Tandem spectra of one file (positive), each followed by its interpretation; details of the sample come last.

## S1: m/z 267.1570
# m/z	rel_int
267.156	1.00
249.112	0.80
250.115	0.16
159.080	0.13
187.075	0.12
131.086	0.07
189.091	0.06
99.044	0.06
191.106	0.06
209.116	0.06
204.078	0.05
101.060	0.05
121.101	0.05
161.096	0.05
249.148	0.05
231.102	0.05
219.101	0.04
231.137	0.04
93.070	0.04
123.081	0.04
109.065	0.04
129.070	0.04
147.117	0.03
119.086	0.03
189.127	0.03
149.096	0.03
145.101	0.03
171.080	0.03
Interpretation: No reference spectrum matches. No formula scored well. Small ions: 101.060 C5H9O2+, 99.044 C5H7O2+. RT = 143 s

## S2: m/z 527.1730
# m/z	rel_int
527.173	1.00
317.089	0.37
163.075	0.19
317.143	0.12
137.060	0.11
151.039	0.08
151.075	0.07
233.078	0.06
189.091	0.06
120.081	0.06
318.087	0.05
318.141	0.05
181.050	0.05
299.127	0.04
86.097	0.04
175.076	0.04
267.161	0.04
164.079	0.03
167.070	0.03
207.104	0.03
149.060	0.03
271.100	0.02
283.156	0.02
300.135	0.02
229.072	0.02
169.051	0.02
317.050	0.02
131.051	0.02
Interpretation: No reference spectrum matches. Ranked ion formulas (unconfirmed): C19H31N2O15+, score 0.10. Small ions: 120.081 C8H10N+, 86.097 C5H12N+. Possible markers: 120.081 (phenylalanine immonium). RT = 136 s

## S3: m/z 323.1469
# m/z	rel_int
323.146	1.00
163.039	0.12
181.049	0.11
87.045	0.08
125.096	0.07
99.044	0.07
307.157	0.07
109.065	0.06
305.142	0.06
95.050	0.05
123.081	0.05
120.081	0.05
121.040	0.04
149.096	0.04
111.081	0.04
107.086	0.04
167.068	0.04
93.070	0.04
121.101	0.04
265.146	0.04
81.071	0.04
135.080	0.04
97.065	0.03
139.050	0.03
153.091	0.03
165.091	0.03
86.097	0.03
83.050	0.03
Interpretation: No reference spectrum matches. No formula scored well. Small ions: 139.050 C6H7N2O2+, 135.080 C9H11O+, 125.096 C8H13O+, 121.101 C9H13+, 120.081 C8H10N+, 111.081 C7H11O+, 109.065 C7H9O+, 107.086 C8H11+, 99.044 C5H7O2+, 97.065 C6H9O+, 95.050 C6H7O+, 93.070 C7H9+, 87.045 C4H7O2+, 86.097 C5H12N+, 83.050 C5H7O+, 81.071 C6H9+. Possible markers: 120.081 (phenylalanine immonium), 86.097 (leucine or isoleucine immonium). RT = 131 s

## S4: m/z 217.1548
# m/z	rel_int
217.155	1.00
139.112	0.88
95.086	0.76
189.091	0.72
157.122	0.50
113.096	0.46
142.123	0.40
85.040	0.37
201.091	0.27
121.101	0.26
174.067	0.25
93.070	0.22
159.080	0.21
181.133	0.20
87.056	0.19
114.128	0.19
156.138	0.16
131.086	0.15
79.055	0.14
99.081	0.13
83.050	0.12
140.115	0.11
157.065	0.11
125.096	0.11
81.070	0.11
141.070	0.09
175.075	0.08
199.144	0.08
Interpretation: Ion formula probably C10H21N2O3+. RT = 155 s.
Peak assignments: 79.055 C6H7+; 81.070 C6H9+; 83.050 C5H7O+; 85.040 C3H5N2O+; 87.056 C3H7N2O+; 93.070 C7H9+; 95.086 C7H11+; 99.081 C6H11O+; 113.096 C7H13O+; 114.128 C7H16N+; 121.101 C9H13+; 125.096 C8H13O+; 139.112 C9H15O+; 142.123 C8H16NO+; 156.138 C9H18NO+; 157.122 C9H17O2+; 181.133 C10H17N2O+; 199.144 C10H19N2O2+; 217.155 C10H21N2O3+ (precursor)

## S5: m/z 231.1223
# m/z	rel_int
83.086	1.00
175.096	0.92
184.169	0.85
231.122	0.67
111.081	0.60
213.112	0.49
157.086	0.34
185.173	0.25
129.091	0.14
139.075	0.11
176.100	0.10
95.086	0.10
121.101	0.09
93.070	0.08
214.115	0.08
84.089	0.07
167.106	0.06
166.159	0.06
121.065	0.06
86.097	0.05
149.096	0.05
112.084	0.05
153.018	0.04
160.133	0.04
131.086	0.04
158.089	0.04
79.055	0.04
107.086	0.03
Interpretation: Ion C11H19O5+, likely [M+H]+ of C11H18O5; structure open. RT = 137 s.
Peak assignments: 83.086 C6H11+; 93.070 C7H9+; 95.086 C7H11+; 111.081 C7H11O+; 121.065 C8H9O+; 121.101 C9H13+; 129.091 C7H13O2+; 139.075 C8H11O2+; 149.096 C10H13O+; 157.086 C8H13O3+; 167.106 C10H15O2+; 175.096 C8H15O4+; 213.112 C11H17O4+; 231.122 C11H19O5+ (precursor)
Possible structures for C11H18O5 [M+H]+ (probability): 0.23 8-(oxiran-2-ylmethoxy)-8-oxooctanoic acid, O=C(O)CCCCCCC(=O)OCC1CO1; 0.77 none of these

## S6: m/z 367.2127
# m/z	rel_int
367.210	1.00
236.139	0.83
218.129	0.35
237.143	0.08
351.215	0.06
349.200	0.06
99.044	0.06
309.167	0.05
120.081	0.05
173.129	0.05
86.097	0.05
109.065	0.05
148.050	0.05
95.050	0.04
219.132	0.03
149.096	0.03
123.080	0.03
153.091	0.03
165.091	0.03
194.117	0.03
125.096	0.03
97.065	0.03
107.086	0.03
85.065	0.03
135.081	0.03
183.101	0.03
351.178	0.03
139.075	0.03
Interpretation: Ion formula probably C20H31O6+. A better scan would help confirm this. RT = 146 s

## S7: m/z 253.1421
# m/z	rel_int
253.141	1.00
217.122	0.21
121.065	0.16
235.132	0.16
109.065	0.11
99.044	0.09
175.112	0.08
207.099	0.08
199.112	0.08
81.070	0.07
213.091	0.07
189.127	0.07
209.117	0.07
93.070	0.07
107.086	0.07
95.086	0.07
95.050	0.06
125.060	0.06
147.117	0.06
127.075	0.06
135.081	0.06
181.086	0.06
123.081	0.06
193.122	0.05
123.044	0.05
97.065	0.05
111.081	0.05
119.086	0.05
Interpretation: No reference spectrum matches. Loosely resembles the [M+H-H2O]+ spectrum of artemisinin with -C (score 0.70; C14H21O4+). Ranked ion formulas (unconfirmed): C14H21O4+, score 0.86. The first would be C14H20O4 as [M+H]+. Under C14H21O4+: main product ions: 235.132 C14H19O3+, 217.122 C14H17O2+, 209.117 C12H17O3+, 199.112 C14H15O+, 193.122 C12H17O2+, 189.127 C13H17O+, 181.086 C10H13O3+, 175.112 C12H15O+, 147.117 C11H15+, 135.081 C9H11O+, 127.075 C7H11O2+, 125.060 C7H9O2+, 123.044 C7H7O2+, 121.065 C8H9O+, 119.086 C9H11+, 111.081 C7H11O+, 109.065 C7H9O+, 107.086 C8H11+, 99.044 C5H7O2+, 97.065 C6H9O+, 95.086 C7H11+, 95.050 C6H7O+, 93.070 C7H9+, 81.070 C6H9+. Precursor loses H2O to 235.132, 2 H2O to 217.122, C2H6O to 207.099, 3 H2O to 199.112. RT = 154 s

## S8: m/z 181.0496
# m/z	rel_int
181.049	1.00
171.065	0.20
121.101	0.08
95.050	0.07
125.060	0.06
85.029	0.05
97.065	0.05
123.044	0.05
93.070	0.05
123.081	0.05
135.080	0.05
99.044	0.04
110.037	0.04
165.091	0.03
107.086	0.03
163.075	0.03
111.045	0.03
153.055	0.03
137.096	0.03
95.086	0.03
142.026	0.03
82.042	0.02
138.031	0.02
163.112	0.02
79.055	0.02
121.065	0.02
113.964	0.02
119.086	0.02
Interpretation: Ion formula C9H9O4+; adduct and structure open. May be an in-source fragment. RT = 149 s.
Peak assignments: 79.055 C6H7+; 85.029 C4H5O2+; 93.070 C7H9+; 95.050 C6H7O+; 97.065 C6H9O+; 99.044 C5H7O2+; 110.037 C6H6O2+•; 111.045 C6H7O2+; 123.044 C7H7O2+; 125.060 C7H9O2+; 138.031 C7H6O3+•; 142.026 C6H6O4+•; 153.055 C8H9O3+; 181.049 C9H9O4+ (precursor)

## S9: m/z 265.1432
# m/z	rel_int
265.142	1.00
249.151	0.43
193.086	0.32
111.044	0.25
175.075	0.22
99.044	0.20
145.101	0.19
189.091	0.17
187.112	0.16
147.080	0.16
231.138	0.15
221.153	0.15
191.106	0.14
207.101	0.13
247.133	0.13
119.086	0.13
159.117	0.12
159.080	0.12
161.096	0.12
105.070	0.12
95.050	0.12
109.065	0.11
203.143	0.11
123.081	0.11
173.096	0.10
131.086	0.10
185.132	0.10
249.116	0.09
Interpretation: Ion C15H21O4+, likely [M+H]+ of C15H20O4; structure open. RT = 132 s.
Peak assignments: 95.050 C6H7O+; 99.044 C5H7O2+; 105.070 C8H9+; 109.065 C7H9O+; 111.044 C6H7O2+; 119.086 C9H11+; 131.086 C10H11+; 145.101 C11H13+; 147.080 C10H11O+; 159.080 C11H11O+; 159.117 C12H15+; 161.096 C11H13O+; 173.096 C12H13O+; 175.075 C11H11O2+; 185.132 C14H17+; 187.112 C13H15O+; 189.091 C12H13O2+; 191.106 C12H15O2+; 193.086 C11H13O3+; 203.143 C14H19O+; 207.101 C12H15O3+; 221.153 C14H21O2+; 247.133 C15H19O3+; 265.142 C15H21O4+ (precursor)

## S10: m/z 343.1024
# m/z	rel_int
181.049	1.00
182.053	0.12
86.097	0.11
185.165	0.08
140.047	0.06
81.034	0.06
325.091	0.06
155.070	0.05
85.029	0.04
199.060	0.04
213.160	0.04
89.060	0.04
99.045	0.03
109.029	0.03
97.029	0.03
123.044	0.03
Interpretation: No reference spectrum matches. No formula scored well. Precursor loses C6H10O5 to 181.049. Small ions: 86.097 C5H12N+, 81.034 C5H5O+. RT = 148 s

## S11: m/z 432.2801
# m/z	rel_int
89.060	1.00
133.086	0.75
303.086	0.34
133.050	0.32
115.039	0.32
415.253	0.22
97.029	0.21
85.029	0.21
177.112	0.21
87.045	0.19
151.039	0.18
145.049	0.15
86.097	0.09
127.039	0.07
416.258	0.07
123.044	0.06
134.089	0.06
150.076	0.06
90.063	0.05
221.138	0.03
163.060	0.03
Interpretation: Ion formula probably C18H42NO10+. RT = 134 s.
Peak assignments: 85.029 C4H5O2+; 86.097 C5H12N+; 87.045 C4H7O2+; 89.060 C4H9O2+; 97.029 C5H5O2+; 115.039 C5H7O3+; 123.044 C7H7O2+; 127.039 C6H7O3+; 133.050 C5H9O4+; 133.086 C6H13O3+; 145.049 C6H9O4+; 150.076 C5H12NO4+; 151.039 C8H7O3+; 177.112 C8H17O4+; 415.253 C18H39O10+

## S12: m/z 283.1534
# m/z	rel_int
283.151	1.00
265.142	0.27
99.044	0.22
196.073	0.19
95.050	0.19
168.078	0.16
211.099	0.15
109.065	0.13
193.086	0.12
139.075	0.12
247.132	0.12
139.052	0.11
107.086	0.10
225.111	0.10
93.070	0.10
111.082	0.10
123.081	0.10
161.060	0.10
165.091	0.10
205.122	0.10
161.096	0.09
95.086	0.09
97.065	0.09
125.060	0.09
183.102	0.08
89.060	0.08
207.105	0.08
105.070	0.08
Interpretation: Ion C13H24NaO5+, likely [M+Na]+ of C13H24O5; structure open. RT = 137 s.
Peak assignments: 89.060 C4H9O2+; 93.070 C7H9+; 95.050 C6H7O+; 95.086 C7H11+; 97.065 C6H9O+; 99.044 C5H7O2+; 105.070 C8H9+; 107.086 C8H11+; 109.065 C7H9O+; 125.060 C7H9O2+; 139.075 C8H11O2+; 161.096 C11H13O+; 165.091 C10H13O2+; 183.102 C10H15O3+; 205.122 C13H17O2+; 225.111 C10H18NaO4+; 265.142 C13H22NaO4+; 283.151 C13H24NaO5+ (precursor)

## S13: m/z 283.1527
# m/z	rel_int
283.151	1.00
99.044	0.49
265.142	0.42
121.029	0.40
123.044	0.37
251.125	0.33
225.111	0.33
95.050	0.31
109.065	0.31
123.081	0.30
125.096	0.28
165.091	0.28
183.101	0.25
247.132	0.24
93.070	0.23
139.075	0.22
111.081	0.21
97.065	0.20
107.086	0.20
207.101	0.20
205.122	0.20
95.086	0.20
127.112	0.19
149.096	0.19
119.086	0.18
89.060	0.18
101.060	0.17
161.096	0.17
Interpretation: Ion C13H24NaO5+, likely [M+Na]+ of C13H24O5; structure open. A better scan would help confirm this. RT = 144 s.
Peak assignments: 89.060 C4H9O2+; 93.070 C7H9+; 95.050 C6H7O+; 95.086 C7H11+; 97.065 C6H9O+; 99.044 C5H7O2+; 101.060 C5H9O2+; 107.086 C8H11+; 109.065 C7H9O+; 111.081 C7H11O+; 119.086 C9H11+; 121.029 C7H5O2+; 123.044 C7H7O2+; 125.096 C8H13O+; 127.112 C8H15O+; 139.075 C8H11O2+; 149.096 C10H13O+; 161.096 C11H13O+; 165.091 C10H13O2+; 183.101 C10H15O3+; 205.122 C13H17O2+; 251.125 C12H20NaO4+; 265.142 C13H22NaO4+; 283.151 C13H24NaO5+ (precursor)

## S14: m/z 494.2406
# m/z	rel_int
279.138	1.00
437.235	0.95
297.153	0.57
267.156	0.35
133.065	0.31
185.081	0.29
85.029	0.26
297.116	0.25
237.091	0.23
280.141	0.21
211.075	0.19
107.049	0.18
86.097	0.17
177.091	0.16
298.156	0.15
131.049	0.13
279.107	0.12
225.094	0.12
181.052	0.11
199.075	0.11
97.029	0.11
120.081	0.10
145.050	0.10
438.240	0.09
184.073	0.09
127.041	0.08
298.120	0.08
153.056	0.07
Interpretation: Ion C25H36NO9+, likely [M+NH4]+ of C25H32O9; structure open. RT = 137 s

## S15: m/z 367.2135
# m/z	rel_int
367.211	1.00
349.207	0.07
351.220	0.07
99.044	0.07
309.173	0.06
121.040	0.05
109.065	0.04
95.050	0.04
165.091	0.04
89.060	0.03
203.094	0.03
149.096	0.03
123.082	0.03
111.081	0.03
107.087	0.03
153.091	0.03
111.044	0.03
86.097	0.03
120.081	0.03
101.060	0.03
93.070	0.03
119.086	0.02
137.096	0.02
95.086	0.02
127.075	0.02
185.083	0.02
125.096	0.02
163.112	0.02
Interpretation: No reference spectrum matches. No formula scored well. Small ions: 149.096 C10H13O+, 127.075 C7H11O2+, 125.096 C8H13O+, 120.081 C8H10N+, 119.086 C9H11+, 111.081 C7H11O+, 111.044 C6H7O2+, 109.065 C7H9O+, 101.060 C5H9O2+, 99.044 C5H7O2+, 95.086 C7H11+, 95.050 C6H7O+, 93.070 C7H9+, 89.060 C4H9O2+, 86.097 C5H12N+. Possible markers: 120.081 (phenylalanine immonium), 89.060 (polyethylene glycol unit), 86.097 (leucine or isoleucine immonium). RT = 155 s

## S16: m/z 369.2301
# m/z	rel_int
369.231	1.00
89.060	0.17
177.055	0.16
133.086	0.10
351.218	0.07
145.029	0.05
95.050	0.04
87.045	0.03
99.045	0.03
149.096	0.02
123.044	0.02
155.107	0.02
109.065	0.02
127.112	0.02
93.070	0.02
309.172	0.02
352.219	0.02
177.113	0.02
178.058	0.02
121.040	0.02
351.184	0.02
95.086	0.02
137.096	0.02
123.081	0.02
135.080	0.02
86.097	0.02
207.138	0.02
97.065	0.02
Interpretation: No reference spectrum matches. Ranked ion formulas (unconfirmed): C17H37O6S+, score 0.12. Small ions: 155.107 C9H15O2+, 135.080 C9H11O+, 133.086 C6H13O3+, 127.112 C8H15O+, 123.044 C7H7O2+, 109.065 C7H9O+, 99.045 C5H7O2+, 97.065 C6H9O+, 95.086 C7H11+, 95.050 C6H7O+, 93.070 C7H9+, 89.060 C4H9O2+, 87.045 C4H7O2+, 86.097 C5H12N+. Possible markers: 133.086 (polyethylene glycol unit), 89.060 (polyethylene glycol unit). RT = 132 s

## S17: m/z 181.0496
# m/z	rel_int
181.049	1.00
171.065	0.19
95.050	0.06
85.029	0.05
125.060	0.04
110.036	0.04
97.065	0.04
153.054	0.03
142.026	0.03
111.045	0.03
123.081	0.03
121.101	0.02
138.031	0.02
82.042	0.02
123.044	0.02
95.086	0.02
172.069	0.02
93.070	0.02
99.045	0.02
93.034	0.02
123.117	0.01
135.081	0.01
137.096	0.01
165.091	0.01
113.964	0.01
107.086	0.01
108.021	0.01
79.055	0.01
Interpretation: Ion formula C9H9O4+; adduct and structure open. May be an in-source fragment. RT = 154 s.
Peak assignments: 79.055 C6H7+; 85.029 C4H5O2+; 93.034 C6H5O+; 93.070 C7H9+; 95.050 C6H7O+; 97.065 C6H9O+; 99.045 C5H7O2+; 110.036 C6H6O2+•; 111.045 C6H7O2+; 123.044 C7H7O2+; 125.060 C7H9O2+; 138.031 C7H6O3+•; 142.026 C6H6O4+•; 153.054 C8H9O3+; 181.049 C9H9O4+ (precursor)

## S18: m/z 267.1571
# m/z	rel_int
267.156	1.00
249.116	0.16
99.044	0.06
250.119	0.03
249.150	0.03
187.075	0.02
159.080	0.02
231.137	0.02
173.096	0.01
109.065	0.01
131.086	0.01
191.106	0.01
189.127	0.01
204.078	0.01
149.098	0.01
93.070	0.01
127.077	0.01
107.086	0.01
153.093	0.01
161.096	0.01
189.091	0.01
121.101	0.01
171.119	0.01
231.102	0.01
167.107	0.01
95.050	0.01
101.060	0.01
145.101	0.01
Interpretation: Ion formula C13H24NaO4+; adduct and structure open. This ion alone may not settle the call. RT = 151 s

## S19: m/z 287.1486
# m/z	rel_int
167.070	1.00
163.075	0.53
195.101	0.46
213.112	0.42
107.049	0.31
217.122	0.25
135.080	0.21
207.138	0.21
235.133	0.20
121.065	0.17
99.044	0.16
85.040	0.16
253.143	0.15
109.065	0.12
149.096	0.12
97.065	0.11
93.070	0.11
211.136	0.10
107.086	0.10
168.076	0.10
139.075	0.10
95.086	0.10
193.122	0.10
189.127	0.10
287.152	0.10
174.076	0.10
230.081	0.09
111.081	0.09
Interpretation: Ion formula probably C14H23O6+. RT = 139 s.
Peak assignments: 93.070 C7H9+; 95.086 C7H11+; 97.065 C6H9O+; 99.044 C5H7O2+; 107.049 C7H7O+; 107.086 C8H11+; 109.065 C7H9O+; 111.081 C7H11O+; 121.065 C8H9O+; 135.080 C9H11O+; 139.075 C8H11O2+; 149.096 C10H13O+; 167.070 C9H11O3+; 189.127 C13H17O+; 193.122 C12H17O2+; 195.101 C11H15O3+; 207.138 C13H19O2+; 213.112 C11H17O4+; 287.152 C14H23O6+ (precursor)
Possible structures for C14H22O6 [M+H]+ (probability): 0.07 CCOC(=O)C1C(=O)CC(C)(O)C(C(=O)OCC)C1C; 0.03 2,4-bis(ethoxycarbonyl)-3-ethyl-2-methylpent-4-enoic acid, C=C(C(=O)OCC)C(CC)C(C)(C(=O)O)C(=O)OCC; 0.90 none of these

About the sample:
Organism or sample type: Homo sapiens
MS platform: Q Exactive
Study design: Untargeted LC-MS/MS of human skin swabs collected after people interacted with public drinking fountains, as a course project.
Material: skin swab
Title: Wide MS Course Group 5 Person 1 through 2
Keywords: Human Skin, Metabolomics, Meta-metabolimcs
